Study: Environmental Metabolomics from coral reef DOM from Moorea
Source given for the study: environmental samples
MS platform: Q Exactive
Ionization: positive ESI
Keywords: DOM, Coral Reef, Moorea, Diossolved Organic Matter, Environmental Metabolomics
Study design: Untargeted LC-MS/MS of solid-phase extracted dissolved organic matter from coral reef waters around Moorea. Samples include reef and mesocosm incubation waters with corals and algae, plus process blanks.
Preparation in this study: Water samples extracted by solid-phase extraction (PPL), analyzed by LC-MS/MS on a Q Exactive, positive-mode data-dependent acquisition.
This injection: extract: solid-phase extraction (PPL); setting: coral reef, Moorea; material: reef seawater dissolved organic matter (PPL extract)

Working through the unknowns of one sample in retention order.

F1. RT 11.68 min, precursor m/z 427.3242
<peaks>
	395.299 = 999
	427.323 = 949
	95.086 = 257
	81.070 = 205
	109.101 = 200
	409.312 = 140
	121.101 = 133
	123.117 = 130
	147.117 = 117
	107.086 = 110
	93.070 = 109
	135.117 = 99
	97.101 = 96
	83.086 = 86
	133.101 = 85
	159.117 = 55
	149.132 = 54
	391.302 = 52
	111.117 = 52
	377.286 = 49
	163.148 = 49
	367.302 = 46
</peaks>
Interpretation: Losses from the precursor: CH4O to 395.299. Candidate ion formulas, none certain: C25H47O3S+ (92% of fragment height). Assuming C25H47O3S+: main product ions: 395.299 C24H43O2S+, 391.302 C25H43OS+, 367.302 C23H43OS+, 163.148 C12H19+, 159.117 C12H15+, 149.132 C11H17+, 147.117 C11H15+, 135.117 C10H15+, 133.101 C10H13+, 123.117 C9H15+, 121.101 C9H13+, 111.117 C8H15+, 109.101 C8H13+, 107.086 C8H11+, 97.101 C7H13+, 95.086 C7H11+, 93.070 C7H9+, 83.086 C6H11+, 81.070 C6H9+.

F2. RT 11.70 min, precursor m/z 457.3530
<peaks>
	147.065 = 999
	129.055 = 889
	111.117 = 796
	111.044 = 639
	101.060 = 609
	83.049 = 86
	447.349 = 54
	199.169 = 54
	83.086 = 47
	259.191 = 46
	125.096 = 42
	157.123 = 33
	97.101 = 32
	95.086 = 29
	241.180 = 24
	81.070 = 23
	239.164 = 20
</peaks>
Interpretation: C26H49O6+; most likely C26H48O6 as [M+H]+. No structure assigned. Confidence 0.78.
Peaks:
- 259.191 C14H27O4+
- 199.169 C12H23O2+
- 147.065 C6H11O4+
- 129.055 C6H9O3+
- 125.096 C8H13O+
- 111.117 C8H15+
- 111.044 C6H7O2+
- 101.060 C5H9O2+
- 83.086 C6H11+
- 83.049 C5H7O+

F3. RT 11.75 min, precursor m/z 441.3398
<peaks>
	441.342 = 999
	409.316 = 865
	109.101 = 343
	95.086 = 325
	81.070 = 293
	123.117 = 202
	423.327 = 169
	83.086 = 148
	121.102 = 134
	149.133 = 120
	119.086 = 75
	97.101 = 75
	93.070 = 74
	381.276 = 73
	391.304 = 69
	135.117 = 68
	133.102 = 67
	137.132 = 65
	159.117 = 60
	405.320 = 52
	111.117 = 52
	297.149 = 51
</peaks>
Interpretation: By mass alone: 159.117 C12H15+, 149.133 C11H17+, 137.132 C10H17+, 135.117 C10H15+, 133.102 C10H13+, 123.117 C9H15+, 121.102 C9H13+, 119.086 C9H11+, 111.117 C8H15+, 109.101 C8H13+, 97.101 C7H13+, 95.086 C7H11+, 93.070 C7H9+, 83.086 C6H11+, 81.070 C6H9+.
